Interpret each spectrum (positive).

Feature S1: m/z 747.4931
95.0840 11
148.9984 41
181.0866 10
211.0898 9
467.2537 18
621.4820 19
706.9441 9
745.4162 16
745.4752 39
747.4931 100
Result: Composition C41H73NaO8P+; not identified further. This scan alone may not settle the call. Elutes at 860 s.

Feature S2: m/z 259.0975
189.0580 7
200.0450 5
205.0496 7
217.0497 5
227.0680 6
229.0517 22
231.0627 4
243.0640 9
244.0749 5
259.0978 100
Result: Composition C15H15O4+; not identified further. Elutes at 855 s.

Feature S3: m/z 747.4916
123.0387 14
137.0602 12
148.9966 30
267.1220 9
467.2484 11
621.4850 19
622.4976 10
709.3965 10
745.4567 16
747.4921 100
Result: Tentative composition C41H73NaO8P+. This scan alone may not settle the call. Elutes at 861 s.

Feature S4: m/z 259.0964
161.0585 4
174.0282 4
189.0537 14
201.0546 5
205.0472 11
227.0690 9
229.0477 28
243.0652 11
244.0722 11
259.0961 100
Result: Composition C15H15O4+; not identified further. This scan alone may not settle the call. Elutes at 854 s.

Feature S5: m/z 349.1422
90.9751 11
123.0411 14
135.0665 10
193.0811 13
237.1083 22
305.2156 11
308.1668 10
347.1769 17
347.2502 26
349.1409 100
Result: Tentative composition C20H22NaO4+. Another ion of the same compound would help confirm this. Elutes at 856 s.

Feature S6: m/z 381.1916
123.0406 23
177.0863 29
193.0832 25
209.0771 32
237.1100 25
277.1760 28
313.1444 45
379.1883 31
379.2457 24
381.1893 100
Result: Tentative composition C20H29O7+. This scan alone may not settle the call. Some main peaks are unassigned, so the spectrum may be mixed. Elutes at 863 s.

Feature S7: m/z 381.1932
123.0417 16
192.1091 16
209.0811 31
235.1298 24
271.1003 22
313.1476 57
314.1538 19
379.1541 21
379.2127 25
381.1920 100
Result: Tentative composition C20H29O7+. This scan alone may not settle the call. Some main peaks are unassigned, so the spectrum may be mixed. Elutes at 869 s.

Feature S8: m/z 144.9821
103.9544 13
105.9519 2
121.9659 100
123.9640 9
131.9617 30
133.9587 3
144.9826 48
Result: Likely inorganic or metal-containing ion. Estimated probability 0.80. Elutes at 873 s.

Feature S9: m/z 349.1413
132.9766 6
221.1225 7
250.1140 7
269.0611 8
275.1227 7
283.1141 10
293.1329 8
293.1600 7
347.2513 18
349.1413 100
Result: Tentative composition C20H22NaO4+. Another ion of the same compound would help confirm this. Elutes at 857 s.

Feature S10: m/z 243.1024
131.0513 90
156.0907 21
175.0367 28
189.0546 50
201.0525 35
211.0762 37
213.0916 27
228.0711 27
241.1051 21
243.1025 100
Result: Tentative composition C15H15O3+. Some main peaks are unassigned, so the spectrum may be mixed. Elutes at 864 s.

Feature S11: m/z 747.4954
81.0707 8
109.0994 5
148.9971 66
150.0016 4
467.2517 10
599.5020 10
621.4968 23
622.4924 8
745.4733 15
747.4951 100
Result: Likely formula C41H73O8P ([M+Na]+, ion C41H73NaO8P+). Estimated probability 0.84. Elutes at 872 s.
Possible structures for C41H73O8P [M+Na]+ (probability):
0.30 CCCCCC=CCC=CCC=CCC=CCCCC(=O)OC(COC(=O)CCCCCCCCCCCCCCC)COP(=O)(O)OCC
0.08 CCCCC=CCC=CCCCCCCCC(=O)OCC(COP(=O)(O)OCC)OC(=O)CCCCCCCC=CCC=CCCCCCC
0.08 CCCCC=CCC=CCCCCCCCC(=O)OCC(COP(=O)(O)OC)OC(=O)CCCCCCCCCC=CCC=CCCCCC
0.54 none of these
Assigned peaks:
747.4951: precursor
467.2517: C23H41NaO6P+
148.9971: C2H7NaO4P+
81.0707: C6H9+

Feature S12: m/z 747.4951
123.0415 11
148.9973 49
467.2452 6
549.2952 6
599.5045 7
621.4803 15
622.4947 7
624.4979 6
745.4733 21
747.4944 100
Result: Likely formula C41H73O8P ([M+Na]+, ion C41H73NaO8P+). Estimated probability 0.83. Elutes at 869 s.
Possible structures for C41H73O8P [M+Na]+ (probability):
0.37 CCCCCC=CCC=CCC=CCC=CCCCC(=O)OC(COC(=O)CCCCCCCCCCCCCCC)COP(=O)(O)OCC
0.12 CCC=CCC=CCC=CCC=CCCC(=O)OC(COC(=O)CCCCCCCCCCCCCCCCCCC)COP(=O)(O)OCC
0.51 none of these
Assigned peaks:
747.4944: precursor
599.5045: C39H67O4+
549.2952: C28H47NaO7P+
148.9973: C2H7NaO4P+
123.0415: C5H8NaO2+

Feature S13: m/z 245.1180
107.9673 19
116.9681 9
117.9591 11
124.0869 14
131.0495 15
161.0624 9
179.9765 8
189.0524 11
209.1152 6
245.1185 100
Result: Tentative composition C15H17O3+. Elutes at 868 s.

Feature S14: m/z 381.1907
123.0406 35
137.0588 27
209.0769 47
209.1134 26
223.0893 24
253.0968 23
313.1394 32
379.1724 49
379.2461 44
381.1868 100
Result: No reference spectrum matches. No confident formula. Elutes at 852 s.

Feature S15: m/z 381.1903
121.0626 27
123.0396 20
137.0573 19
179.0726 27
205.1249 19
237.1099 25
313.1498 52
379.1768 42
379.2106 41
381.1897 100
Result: Tentative composition C20H29O7+. This scan alone may not settle the call. Some main peaks are unassigned, so the spectrum may be mixed. Elutes at 861 s.

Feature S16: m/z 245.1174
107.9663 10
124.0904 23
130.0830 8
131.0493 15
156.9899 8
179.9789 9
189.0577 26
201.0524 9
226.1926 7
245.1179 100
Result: Tentative composition C15H17O3+. Elutes at 856 s.

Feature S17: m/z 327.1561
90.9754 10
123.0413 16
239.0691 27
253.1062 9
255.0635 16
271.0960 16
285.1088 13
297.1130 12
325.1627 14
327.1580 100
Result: Tentative composition C18H24NaO4+. Elutes at 862 s.

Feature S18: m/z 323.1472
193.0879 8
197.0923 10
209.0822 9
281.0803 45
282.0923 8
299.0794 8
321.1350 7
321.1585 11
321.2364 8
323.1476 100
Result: Tentative composition C15H24NaO6+. This scan alone may not settle the call. Elutes at 864 s.

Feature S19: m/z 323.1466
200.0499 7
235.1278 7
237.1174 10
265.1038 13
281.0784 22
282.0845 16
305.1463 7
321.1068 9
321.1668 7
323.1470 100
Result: Tentative composition C15H24NaO6+. This scan alone may not settle the call. Elutes at 866 s.

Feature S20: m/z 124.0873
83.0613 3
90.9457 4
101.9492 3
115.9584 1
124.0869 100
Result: Tentative composition C6H10N3+. Elutes at 872 s.

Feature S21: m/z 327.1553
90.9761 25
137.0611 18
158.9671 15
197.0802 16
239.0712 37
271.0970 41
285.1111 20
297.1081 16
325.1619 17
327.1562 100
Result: Tentative composition C18H24NaO4+. This scan alone may not settle the call. Elutes at 858 s.

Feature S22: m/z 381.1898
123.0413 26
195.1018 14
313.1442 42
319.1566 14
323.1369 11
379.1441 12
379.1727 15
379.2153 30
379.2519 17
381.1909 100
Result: Tentative composition C20H29O7+. This scan alone may not settle the call. Elutes at 853 s.

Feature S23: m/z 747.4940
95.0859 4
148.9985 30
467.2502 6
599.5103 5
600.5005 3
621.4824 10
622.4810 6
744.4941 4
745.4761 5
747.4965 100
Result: Likely formula C41H73O8P ([M+Na]+, ion C41H73NaO8P+). Elutes at 871 s.

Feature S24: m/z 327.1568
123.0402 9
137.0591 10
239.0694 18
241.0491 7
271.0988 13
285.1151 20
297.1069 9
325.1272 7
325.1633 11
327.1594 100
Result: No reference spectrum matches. No confident formula. Elutes at 861 s.

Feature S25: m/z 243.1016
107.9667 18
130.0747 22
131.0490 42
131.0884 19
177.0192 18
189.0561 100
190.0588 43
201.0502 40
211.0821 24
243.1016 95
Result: Tentative composition C15H15O3+. Elutes at 863 s.

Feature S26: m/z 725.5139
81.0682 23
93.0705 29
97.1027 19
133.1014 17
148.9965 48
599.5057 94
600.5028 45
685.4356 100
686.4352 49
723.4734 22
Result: Likely formula C41H73O8P ([M+H]+, ion C41H74O8P+). Some main peaks are unassigned, so the spectrum may be mixed. Elutes at 872 s.

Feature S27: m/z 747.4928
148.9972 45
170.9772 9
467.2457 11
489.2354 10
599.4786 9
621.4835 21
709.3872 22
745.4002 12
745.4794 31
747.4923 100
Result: Composition C41H73NaO8P+; not identified further. This scan alone may not settle the call. Elutes at 858 s.

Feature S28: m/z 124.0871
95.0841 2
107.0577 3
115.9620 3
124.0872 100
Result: Likely formula C6H9N3 ([M+H]+, ion C6H10N3+). Elutes at 871 s.

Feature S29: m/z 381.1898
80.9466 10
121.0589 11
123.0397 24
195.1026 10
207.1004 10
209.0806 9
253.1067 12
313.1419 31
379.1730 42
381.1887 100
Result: Tentative composition C20H29O7+. This scan alone may not settle the call. Elutes at 859 s.

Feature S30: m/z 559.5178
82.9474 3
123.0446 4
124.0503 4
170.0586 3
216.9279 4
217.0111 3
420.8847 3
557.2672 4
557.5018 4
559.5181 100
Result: Tentative composition C34H68N2NaO2+. Another ion of the same compound would help confirm this. Elutes at 864 s.

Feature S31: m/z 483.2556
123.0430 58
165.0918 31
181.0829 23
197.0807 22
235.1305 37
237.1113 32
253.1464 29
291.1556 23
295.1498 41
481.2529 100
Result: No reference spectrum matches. No confident formula. Fragments with one fitting formula: 165.0918 C10H13O2+. Elutes at 858 s.

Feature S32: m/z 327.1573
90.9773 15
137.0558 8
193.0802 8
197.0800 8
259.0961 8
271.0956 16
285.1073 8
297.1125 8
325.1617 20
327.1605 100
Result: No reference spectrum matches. No confident formula. Mass differences fit C4H8 to 271.0956. Elutes at 866 s.

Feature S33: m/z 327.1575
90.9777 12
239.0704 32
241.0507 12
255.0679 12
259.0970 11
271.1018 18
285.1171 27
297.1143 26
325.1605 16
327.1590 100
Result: Composition C20H23O4+; not identified further. This scan alone may not settle the call. Elutes at 869 s.

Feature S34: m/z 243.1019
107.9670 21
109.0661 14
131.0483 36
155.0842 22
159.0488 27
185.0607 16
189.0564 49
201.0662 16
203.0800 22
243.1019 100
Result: Tentative composition C15H15O3+. Elutes at 862 s.

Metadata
Source: Citrus sinensis
Acquired on: maXis 4G
Preparation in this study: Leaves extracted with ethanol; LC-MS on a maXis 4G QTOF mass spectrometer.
Extract: ethanol
Method: maXis 4G LC-MS
Material: leaf
Dataset: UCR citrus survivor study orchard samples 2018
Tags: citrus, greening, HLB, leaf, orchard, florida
